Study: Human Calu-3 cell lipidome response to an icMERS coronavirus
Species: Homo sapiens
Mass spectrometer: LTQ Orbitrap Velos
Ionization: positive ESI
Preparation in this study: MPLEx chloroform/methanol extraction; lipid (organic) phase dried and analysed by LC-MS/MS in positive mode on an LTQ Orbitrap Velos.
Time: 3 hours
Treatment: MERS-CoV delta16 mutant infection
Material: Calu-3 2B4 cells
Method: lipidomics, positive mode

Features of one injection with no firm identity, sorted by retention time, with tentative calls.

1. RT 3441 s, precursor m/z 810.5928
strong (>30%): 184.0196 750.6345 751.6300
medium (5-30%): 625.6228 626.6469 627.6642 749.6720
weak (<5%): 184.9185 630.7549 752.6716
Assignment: Best ion formula, uncertain: C46H85NO8P+. This scan alone may not settle the call.

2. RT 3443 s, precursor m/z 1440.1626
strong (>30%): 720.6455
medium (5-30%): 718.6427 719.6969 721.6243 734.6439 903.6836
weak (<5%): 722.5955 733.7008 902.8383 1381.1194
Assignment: Best ion formula, uncertain: C80H165N2O14P2+. This ion alone may not settle the call. Some main peaks are unassigned, so the spectrum may be mixed.

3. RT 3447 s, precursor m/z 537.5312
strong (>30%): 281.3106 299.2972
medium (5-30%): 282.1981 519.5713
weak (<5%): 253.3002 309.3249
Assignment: Best ion formula, uncertain: C34H69N2O2+. This scan alone may not settle the call. Some main peaks are unassigned, so the spectrum may be mixed.
